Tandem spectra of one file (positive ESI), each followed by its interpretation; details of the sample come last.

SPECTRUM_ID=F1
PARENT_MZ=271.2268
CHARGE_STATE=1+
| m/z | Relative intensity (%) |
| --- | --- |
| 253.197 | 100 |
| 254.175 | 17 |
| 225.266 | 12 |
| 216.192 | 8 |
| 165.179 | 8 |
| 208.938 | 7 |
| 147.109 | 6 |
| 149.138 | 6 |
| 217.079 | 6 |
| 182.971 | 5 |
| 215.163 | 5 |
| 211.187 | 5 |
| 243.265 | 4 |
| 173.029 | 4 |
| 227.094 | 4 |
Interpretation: Ion formula probably C16H31O3+. Another ion of the same compound would help confirm this. Much of the strong signal is not assigned to this ion. It comes off at 9.3 min.

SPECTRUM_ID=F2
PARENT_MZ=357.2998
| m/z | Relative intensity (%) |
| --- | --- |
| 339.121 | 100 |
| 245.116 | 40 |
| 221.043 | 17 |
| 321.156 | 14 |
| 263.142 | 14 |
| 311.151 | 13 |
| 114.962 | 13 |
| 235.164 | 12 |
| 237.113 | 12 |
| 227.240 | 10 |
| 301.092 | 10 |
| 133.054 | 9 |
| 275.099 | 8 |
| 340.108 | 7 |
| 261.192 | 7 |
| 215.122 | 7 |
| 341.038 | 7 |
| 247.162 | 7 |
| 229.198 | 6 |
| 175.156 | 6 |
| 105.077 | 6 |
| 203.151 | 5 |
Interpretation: The ion is C21H41O4+. A better scan would help confirm this. Much of the strong signal is not assigned to this ion. It comes off at 9.3 min.

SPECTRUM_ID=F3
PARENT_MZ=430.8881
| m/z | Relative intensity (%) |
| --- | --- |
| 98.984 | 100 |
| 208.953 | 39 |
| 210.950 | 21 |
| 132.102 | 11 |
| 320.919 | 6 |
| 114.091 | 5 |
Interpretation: Reads as inorganic or metal-containing ion. It comes off at 9.3 min.

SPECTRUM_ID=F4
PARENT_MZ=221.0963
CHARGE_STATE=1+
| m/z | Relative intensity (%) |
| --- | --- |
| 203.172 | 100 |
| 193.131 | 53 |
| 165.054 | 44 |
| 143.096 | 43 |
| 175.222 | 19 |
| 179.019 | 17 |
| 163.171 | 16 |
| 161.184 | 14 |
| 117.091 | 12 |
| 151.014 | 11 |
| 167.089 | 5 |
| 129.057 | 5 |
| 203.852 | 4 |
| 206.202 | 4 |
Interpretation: The ion is C16H13O+. A better scan would help confirm this. Much of the strong signal is not assigned to this ion. It comes off at 9.5 min.

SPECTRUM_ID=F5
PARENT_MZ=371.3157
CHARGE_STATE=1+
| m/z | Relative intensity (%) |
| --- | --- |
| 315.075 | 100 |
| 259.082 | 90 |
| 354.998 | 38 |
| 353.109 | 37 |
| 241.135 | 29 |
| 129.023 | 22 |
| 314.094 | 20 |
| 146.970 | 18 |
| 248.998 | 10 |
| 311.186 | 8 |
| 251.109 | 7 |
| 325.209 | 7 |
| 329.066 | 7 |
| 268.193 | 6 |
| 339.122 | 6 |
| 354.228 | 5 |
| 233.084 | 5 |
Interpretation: Ion formula probably C22H43O4+. A better scan would help confirm this. Much of the strong signal is not assigned to this ion. It comes off at 9.6 min.

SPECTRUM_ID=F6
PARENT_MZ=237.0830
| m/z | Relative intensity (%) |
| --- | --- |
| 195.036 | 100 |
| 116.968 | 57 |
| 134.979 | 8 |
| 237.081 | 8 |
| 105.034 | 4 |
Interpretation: Reads as calcium adduct ion (CaC8H21O3S+). It comes off at 9.7 min.

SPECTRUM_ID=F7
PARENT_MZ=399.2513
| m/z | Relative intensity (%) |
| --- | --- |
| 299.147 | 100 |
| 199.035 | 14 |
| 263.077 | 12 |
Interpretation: Ion formula probably C18H40O7P+. A better scan would help confirm this. Much of the strong signal is not assigned to this ion. It comes off at 9.8 min.

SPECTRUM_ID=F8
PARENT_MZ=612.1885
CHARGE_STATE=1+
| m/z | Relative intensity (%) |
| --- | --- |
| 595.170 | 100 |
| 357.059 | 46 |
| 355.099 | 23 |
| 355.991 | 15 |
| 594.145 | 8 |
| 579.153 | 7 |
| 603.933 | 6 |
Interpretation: Reads as siloxane background ion. A better scan would help confirm this. It comes off at 9.8 min.

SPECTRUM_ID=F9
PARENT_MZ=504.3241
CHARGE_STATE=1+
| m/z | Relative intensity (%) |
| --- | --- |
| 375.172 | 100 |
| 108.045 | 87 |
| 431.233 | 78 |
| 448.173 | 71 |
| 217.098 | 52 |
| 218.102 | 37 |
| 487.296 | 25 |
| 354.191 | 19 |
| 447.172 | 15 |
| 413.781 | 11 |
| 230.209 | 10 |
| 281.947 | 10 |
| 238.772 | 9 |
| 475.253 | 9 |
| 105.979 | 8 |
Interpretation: Mass differences fit NH3 to 487.296. Ion formula probably C29H47NO4P+. It comes off at 9.8 min.

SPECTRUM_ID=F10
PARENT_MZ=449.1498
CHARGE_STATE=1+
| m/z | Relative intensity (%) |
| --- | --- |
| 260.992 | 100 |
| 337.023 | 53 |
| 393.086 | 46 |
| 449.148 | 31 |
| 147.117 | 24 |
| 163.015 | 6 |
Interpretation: Mass differences fit C4H8 to 393.086. Fragments with one fitting formula: 147.117 C11H15+. It comes off at 10.0 min.

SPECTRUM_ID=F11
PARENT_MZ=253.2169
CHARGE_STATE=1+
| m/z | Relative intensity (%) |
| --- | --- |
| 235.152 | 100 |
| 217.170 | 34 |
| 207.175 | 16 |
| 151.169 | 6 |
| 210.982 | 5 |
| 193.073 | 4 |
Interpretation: Mass differences fit C2H6O to 207.175. The ion is C16H29O2+. A better scan would help confirm this. Much of the strong signal is not assigned to this ion. It comes off at 10.1 min.

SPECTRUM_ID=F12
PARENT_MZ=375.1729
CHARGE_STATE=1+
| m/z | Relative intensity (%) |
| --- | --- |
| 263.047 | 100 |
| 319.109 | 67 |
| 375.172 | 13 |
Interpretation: Mass differences fit C4H8 to 319.109. Fragment formulas: 319.109 C17H20O4P+, 263.047 C13H12O4P+. Ion formula probably C21H28O4P+. It comes off at 10.1 min.

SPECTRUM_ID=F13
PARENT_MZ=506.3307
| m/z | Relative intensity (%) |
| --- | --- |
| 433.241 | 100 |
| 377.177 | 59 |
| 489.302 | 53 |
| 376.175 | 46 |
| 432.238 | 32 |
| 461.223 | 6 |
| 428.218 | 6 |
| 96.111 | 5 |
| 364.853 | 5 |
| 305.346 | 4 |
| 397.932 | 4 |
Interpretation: Ranked ion formulas (unconfirmed): C29H48NO4S+ 0.41. It comes off at 10.3 min.

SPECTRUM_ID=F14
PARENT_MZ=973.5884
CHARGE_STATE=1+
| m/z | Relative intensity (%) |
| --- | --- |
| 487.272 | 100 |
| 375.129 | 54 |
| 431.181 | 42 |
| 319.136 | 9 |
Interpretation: Ion formula probably C58H87O8P2+. A better scan would help confirm this. It comes off at 10.4 min.

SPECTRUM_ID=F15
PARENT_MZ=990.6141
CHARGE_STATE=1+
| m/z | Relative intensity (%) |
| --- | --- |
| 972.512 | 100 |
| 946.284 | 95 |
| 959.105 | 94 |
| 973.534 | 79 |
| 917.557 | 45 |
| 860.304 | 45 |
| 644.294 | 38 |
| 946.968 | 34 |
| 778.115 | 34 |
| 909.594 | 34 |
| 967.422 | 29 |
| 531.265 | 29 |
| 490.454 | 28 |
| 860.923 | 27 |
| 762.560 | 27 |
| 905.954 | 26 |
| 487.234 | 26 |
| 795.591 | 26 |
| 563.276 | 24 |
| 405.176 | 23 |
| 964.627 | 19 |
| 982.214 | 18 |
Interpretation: Ion formula probably C58H90NO8P2+. Another ion of the same compound would help confirm this. Much of the strong signal is not assigned to this ion. It comes off at 10.6 min.

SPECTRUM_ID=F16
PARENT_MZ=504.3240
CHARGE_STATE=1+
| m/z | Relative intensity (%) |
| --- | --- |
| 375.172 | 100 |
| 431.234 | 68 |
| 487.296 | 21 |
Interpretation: Mass differences fit NH3 to 487.296. Ion formula probably C29H47NO4P+. It comes off at 10.8 min.
Structure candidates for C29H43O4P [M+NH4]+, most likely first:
- 29% CC(C)(C)c1cc2c(c(C(C)(C)C)c1)OP(=O)(O)Oc1c(cc(C(C)(C)C)cc1C(C)(C)C)C2
- 71% none of these

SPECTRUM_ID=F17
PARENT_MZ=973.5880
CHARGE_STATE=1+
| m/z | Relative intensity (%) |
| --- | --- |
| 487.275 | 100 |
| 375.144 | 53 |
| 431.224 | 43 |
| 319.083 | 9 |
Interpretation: Ion formula probably C58H87O8P2+. A better scan would help confirm this. It comes off at 11.4 min.
Structure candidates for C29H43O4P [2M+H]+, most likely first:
- 30% CC(C)(C)c1cc2c(c(C(C)(C)C)c1)OP(=O)(O)Oc1c(cc(C(C)(C)C)cc1C(C)(C)C)C2
- 70% none of these

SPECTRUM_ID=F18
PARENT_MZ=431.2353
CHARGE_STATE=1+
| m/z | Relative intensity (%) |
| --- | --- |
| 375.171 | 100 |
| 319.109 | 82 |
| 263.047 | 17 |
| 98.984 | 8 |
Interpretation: Mass differences fit C4H8 to 375.171. Ranked ion formulas (unconfirmed): C25H36O4P+ 0.71. The first would be C25H35O4P as [M+H]+. It comes off at 11.4 min.

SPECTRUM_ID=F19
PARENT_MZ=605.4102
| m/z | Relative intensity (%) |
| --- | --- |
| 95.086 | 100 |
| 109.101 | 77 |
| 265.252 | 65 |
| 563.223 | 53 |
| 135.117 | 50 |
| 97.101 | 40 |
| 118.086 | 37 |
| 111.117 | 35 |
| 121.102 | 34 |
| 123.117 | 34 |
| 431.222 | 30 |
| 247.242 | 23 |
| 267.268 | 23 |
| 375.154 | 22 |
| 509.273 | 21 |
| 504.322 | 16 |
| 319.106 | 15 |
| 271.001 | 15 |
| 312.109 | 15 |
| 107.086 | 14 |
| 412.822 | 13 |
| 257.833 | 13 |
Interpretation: Fragments with one fitting formula: 135.117 C10H15+, 118.086 C5H12NO2+, 109.101 C8H13+, 97.101 C7H13+, 95.086 C7H11+. It comes off at 11.4 min.

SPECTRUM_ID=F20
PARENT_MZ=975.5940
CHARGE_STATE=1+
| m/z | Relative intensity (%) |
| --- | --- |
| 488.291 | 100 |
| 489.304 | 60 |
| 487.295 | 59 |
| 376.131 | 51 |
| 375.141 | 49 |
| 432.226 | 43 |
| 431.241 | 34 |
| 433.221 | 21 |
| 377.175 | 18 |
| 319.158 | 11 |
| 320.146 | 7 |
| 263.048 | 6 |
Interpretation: Ion formula probably C58H87O8P2+. The selected precursor is its M+2 isotope peak. It comes off at 11.6 min.

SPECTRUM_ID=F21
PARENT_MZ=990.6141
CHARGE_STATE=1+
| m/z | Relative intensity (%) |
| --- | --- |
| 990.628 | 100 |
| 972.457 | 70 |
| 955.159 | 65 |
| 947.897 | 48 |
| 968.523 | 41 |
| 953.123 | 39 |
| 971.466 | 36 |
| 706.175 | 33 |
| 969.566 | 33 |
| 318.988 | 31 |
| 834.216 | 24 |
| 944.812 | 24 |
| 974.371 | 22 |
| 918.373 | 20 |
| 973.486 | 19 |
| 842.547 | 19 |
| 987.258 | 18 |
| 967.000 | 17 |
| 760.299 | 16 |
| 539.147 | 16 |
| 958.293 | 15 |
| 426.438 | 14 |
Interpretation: Ion formula probably C58H90NO8P2+. Another ion of the same compound would help confirm this. Much of the strong signal is not assigned to this ion. It comes off at 11.7 min.

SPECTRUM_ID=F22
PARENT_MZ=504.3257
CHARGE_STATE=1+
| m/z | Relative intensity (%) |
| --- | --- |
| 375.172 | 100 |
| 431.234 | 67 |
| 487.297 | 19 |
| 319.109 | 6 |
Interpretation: Ion formula probably C29H47NO4P+. It comes off at 11.9 min.
Structure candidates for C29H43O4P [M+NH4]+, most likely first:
- 38% CC(C)(C)c1cc2c(c(C(C)(C)C)c1)OP(=O)(O)Oc1c(cc(C(C)(C)C)cc1C(C)(C)C)C2
- 62% none of these

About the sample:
Source: Homo sapiens
Acquired on: LTQ Orbitrap Velos
Method: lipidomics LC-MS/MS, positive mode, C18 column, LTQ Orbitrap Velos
Strain: Calu-3
Extract: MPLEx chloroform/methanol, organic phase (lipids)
Time: 0 h
Treatment: mock infection
Material: cultured lung cells, lipid extract
Dataset: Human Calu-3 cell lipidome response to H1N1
Keywords: omics, lipidomics, H7N9
